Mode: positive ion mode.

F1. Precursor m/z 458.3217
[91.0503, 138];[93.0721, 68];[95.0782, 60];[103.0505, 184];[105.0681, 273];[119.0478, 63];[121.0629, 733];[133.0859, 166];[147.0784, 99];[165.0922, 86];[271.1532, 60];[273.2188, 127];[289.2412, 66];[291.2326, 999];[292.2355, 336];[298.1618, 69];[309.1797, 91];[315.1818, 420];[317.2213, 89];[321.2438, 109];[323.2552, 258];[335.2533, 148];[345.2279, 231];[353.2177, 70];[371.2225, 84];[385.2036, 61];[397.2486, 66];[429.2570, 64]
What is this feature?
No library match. Ranked ion formulas (unconfirmed): C23H44N3O6+ (score 0.10, explains 93%). Retention time: 1499 s.

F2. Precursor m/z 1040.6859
[105.0695, 313] C8H9+;[326.2394, 62];[328.2006, 137];[329.1964, 104];[330.1908, 54];[338.2259, 83];[342.2054, 64];[356.2402, 999];[357.2438, 254];[360.2133, 61];[441.2687, 396];[442.2738, 79];[459.2828, 93];[469.3229, 755];[470.3288, 295];[572.3611, 103];[582.4048, 218];[583.4084, 71];[681.4800, 656];[682.4787, 193];[683.4772, 56];[685.4426, 993];[686.4442, 426];[687.4491, 98];[909.5828, 168];[910.5964, 114];[1022.6642, 63] C52H92N7O13+ (H2O lost);[1023.6329, 95]
Annotation?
Likely formula C52H93N7O14 ([M+H]+, ion C52H94N7O14+). Retention time: 1598 s.

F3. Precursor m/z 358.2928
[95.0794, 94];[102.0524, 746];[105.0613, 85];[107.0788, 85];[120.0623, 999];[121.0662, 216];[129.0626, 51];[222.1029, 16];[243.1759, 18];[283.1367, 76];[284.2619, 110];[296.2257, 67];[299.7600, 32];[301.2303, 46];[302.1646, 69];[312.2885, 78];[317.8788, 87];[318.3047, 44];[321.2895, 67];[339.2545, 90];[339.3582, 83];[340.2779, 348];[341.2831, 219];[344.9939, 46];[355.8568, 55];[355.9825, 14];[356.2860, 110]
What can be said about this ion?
Ion formula probably C20H40NO4+. Much of the strong signal is not assigned to this ion. Retention time: 1626 s.

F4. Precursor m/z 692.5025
[105.0627, 26];[119.0812, 34];[145.0980, 27];[291.2269, 40];[303.2275, 49] C20H31O2+;[305.2455, 39] C20H33O2+;[321.2334, 41];[323.1839, 29] C18H27O5+;[331.2246, 65] C21H31O3+;[343.2260, 24] C22H31O3+;[375.2512, 67] C23H35O4+;[388.2459, 42];[455.3225, 23] C22H47O9+;[461.2976, 22];[523.4712, 27] C33H63O4+;[535.3049, 24] C26H47O11+;[599.4133, 97] C33H59O9+ (C3H11NO2 lost);[600.4356, 26] C29H62NO11+ (C7H8 lost);[617.4160, 23] C33H61O10+ (C3H9NO lost);[657.4525, 58] C36H65O10+ (H2O + NH3 lost);[658.4501, 37] C35H64NO10+ (CH6O lost);[673.4494, 32];[674.4171, 25];[675.4589, 328] C36H67O11+ (NH3 lost);[676.4697, 141];[677.4530, 25];[690.4554, 94];[692.4945, 999] C36H70NO11+ (precursor)
Best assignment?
Ion formula probably C36H70NO11+. This scan alone may not settle the call. Retention time: 1572 s.

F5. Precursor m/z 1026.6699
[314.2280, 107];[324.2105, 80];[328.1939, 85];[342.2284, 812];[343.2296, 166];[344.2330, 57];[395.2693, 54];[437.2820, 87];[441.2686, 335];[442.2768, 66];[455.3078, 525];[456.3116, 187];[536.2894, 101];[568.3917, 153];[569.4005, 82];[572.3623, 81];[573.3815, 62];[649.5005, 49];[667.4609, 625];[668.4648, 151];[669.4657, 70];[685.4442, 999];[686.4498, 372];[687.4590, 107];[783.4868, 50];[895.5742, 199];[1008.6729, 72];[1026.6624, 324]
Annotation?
Likely formula C51H91N7O14 ([M+H]+, ion C51H92N7O14+). Retention time: 1522 s.
Candidates for C51H91N7O14 [M+H]+, with the chance of each: CC(C)CCCCCCCC(O)CC(=O)NC(CCC(=O)O)C(=O)NC(CC(C)C)C(=O)NC(CC(C)C)C(=O)NC(C(=O)NC(CC(=O)O)C(=O)NC(CC(C)C)C(=O)NC(CC(C)C)C(=O)O)C(C)C, p=30%; something else, p=70%

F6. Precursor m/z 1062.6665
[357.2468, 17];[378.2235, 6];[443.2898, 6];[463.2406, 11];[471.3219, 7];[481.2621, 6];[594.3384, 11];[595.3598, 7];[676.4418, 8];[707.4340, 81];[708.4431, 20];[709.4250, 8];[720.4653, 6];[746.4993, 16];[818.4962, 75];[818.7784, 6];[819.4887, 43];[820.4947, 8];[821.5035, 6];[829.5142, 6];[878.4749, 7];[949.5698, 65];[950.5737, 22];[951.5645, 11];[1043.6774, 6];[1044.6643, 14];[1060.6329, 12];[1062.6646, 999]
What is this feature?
Ion formula probably C52H93N7NaO14+. This scan alone may not settle the call. Retention time: 1596 s.

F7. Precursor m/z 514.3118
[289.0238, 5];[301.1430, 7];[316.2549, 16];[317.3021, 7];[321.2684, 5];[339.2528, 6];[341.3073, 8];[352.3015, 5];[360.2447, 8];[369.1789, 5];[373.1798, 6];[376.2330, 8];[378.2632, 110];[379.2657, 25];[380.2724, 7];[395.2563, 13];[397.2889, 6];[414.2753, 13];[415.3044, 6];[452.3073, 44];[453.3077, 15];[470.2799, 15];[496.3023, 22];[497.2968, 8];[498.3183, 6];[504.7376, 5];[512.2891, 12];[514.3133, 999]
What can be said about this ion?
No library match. Ranked ion formulas (unconfirmed): C25H44N3O8+ (score 0.28, explains 96%). Neutral losses: H2O to 496.3023. Retention time: 1513 s.

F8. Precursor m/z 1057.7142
[326.2360, 137];[328.1904, 112];[342.2043, 53];[356.2416, 825];[357.2448, 220];[360.2101, 129];[441.2701, 467];[442.2719, 114];[451.3151, 62];[469.3243, 999];[470.3264, 321];[554.3649, 80];[572.3663, 75];[582.4094, 247];[583.4152, 137];[681.4776, 354];[682.4830, 93];[683.4810, 100];[685.4488, 911];[686.4479, 318];[687.4529, 68];[818.4893, 79];[909.5869, 122];[910.5764, 55];[1040.6757, 950] C52H94N7O14+ (NH3 lost);[1041.6810, 588] C51H93N8O14+ (CH4 lost);[1042.6779, 224];[1051.5203, 54]
Best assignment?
Ion formula probably C52H97N8O14+. This ion alone may not settle the call. Retention time: 1599 s.

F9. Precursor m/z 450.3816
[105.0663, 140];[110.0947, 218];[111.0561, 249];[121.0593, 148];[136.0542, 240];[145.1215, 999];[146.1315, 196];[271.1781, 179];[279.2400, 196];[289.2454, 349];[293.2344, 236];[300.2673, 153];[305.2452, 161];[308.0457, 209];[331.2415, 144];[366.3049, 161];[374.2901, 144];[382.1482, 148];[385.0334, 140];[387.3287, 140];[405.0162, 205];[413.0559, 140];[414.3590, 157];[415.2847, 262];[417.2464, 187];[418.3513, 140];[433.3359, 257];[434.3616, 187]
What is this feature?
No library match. Formula: undetermined. Neutral losses: CH4O to 418.3513, 2 H2O to 414.3590. Low-mass fragments fit 111.0561 C5H7N2O+. Retention time: 1614 s.

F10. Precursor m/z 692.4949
[93.0609, 16];[103.0475, 20];[119.0859, 31] C9H11+;[121.0643, 19] C8H9O+;[133.0824, 20];[277.2141, 19] C18H29O2+;[303.2526, 17] C17H35O4+;[305.2432, 48] C20H33O2+;[309.1884, 26] C14H29O7+;[331.2155, 17];[333.2353, 17];[349.2679, 25] C22H37O3+;[350.2701, 16] C21H36NO3+;[375.2487, 149] C23H35O4+;[423.0772, 18];[463.3011, 16];[470.2902, 15] C21H44NO10+;[523.4744, 22] C33H63O4+;[525.3617, 16] C26H53O10+;[535.3183, 38];[599.4325, 20] C30H63O11+ (C6H7N lost);[600.4128, 42];[657.4575, 27] C36H65O10+ (H2O + NH3 lost);[675.4656, 296] C36H67O11+ (NH3 lost);[676.4718, 149];[689.5396, 20];[690.4362, 119];[692.4905, 999] C36H70NO11+ (precursor)
What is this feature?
Likely formula C36H66O11 ([M+NH4]+, ion C36H70NO11+). This scan alone may not settle the call. Retention time: 1573 s.
Candidates for C36H66O11 [M+NH4]+, with the chance of each: CCCCCCCCCCc1ccc(OCCOCCOCCOCCOCCOCCOCCOCCOCCOCCO)cc1 (in silico), p=11%; something else, p=89%

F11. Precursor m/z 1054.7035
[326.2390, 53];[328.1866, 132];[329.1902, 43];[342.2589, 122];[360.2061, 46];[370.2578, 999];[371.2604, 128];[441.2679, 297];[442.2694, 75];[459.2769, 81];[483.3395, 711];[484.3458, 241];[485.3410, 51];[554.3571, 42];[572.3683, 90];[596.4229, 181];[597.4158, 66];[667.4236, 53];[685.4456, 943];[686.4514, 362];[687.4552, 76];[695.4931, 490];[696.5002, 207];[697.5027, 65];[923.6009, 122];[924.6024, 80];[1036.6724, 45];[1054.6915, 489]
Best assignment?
[M+H]+ of C53H95N7O14; a weak lead is CCC(C)CCCCCCCCC(O)CC(=O)NC(CCC(=O)O)C(=O)NC(CC(C)C)C(=O)NC(CC(C)C)C(=O)NC(C(=O)NC(CC(=O)O)C(=O)NC(CC(C)C)C(=O)NC(CC(C)C)C(=O)O)C(C)C or something close to it. Class: Carboxylic acids and derivatives. Retention time: 1660 s.
Candidates for C53H95N7O14 [M+H]+, with the chance of each: Gageostatin B, CCC(C)CC(C)CCCCCC(O)CC(=O)NC(CCC(=O)O)C(=O)NC(CC(C)C)C(=O)NC(CC(C)C)C(=O)NC(C(=O)NC(CC(=O)O)C(=O)NC(CC(C)C)C(=O)NC(CC(C)C)C(=O)O)C(C)C, p=10%; CCC(C)CCCCCCCCC(O)CC(=O)NC(CCC(=O)O)C(=O)NC(CC(C)C)C(=O)NC(CC(C)C)C(=O)NC(C(=O)NC(CC(=O)O)C(=O)NC(CC(C)C)C(=O)NC(CC(C)C)C(=O)O)C(C)C, p=9%; CC(C)CCCCCCCCCC(O)CC(=O)NC(CCC(=O)O)C(=O)NC(CC(C)C)C(=O)NC(CC(C)C)C(=O)NC(C(=O)NC(CC(=O)O)C(=O)NC(CC(C)C)C(=O)NC(CC(C)C)C(=O)O)C(C)C, p=8%; something else, p=73%

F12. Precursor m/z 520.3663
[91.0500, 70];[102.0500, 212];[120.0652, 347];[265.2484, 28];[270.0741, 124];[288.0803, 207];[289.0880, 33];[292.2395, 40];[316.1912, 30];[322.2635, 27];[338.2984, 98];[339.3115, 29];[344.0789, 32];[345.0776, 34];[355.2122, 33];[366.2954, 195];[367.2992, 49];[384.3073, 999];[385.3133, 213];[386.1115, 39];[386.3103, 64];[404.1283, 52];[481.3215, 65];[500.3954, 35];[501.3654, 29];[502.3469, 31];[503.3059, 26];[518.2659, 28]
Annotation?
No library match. Ranked ion formulas (unconfirmed): C27H54NO6S+ (score 0.33, explains 69%). Retention time: 1659 s.

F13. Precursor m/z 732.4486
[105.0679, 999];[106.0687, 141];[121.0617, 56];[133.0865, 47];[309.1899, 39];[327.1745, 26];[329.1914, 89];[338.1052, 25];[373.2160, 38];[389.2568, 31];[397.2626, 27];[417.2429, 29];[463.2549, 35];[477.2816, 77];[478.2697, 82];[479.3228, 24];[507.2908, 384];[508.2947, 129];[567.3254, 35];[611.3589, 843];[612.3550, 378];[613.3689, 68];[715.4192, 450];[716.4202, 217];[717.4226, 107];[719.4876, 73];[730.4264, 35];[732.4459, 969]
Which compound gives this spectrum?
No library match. Ranked ion formulas (unconfirmed): C44H62NO8+ (score 0.30, explains 89%). Neutral losses: NH3 to 715.4192. Retention time: 1635 s.

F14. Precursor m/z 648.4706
[103.0344, 207];[121.0602, 187];[278.2208, 160];[283.2691, 128];[291.2262, 300];[305.2497, 185] C20H33O2+;[321.2417, 100] C20H33O3+;[323.2057, 185] C15H31O7+;[331.2256, 542] C21H31O3+;[335.2513, 105];[339.2408, 205];[343.2231, 232] C22H31O3+;[375.2545, 110];[444.2686, 107];[467.3391, 105];[487.3284, 105] C26H47O8+;[511.4167, 125];[515.5191, 95];[528.3770, 234];[555.3790, 385];[556.3994, 175] C27H58NO10+ (C7H8 lost);[612.3734, 175];[613.4289, 165] C34H61O9+ (H2O + NH3 lost);[616.4332, 152] C33H62NO9+ (CH4O lost);[631.4495, 999];[632.4416, 415];[645.4703, 118];[646.4366, 247]
What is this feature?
Ion formula C34H66NO10+; adduct and structure open. This scan alone may not settle the call. Retention time: 1574 s.

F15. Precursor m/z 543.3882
[93.0360, 41];[100.1086, 42];[101.0488, 44];[118.0726, 48];[121.0662, 156];[133.0851, 111];[135.0726, 41];[147.0830, 45];[149.0955, 61] C10H13O+;[261.2246, 43];[270.0236, 74];[291.2280, 595] C19H31O2+;[292.0580, 146];[292.2277, 64];[305.2428, 47] C20H33O2+;[309.2593, 89];[317.2491, 46];[335.2581, 185] C21H35O3+;[356.2194, 48];[367.2835, 44] C22H39O4+;[379.2816, 56] C23H39O4+;[382.2922, 42];[397.2777, 53] C19H41O8+;[403.2296, 151] C20H35O8+;[413.2769, 54];[423.2046, 41];[529.3684, 999] C29H53O8+ (CH2 lost);[541.3228, 55]
What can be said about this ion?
Ion formula probably C30H55O8+. This ion alone may not settle the call. Retention time: 1613 s.

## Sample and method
Organism: Bacteria (unidentified marine isolate)
MS platform: micrOTOF-Q II
Study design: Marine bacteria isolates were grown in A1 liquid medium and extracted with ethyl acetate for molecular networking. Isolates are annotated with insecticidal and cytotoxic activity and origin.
Sample: material: bacterial culture extract; medium: A1 liquid medium; extract: ethyl acetate; insecticidal activity class: C; method: C18 reverse phase, ESI positive, micrOTOF-Q II
Title: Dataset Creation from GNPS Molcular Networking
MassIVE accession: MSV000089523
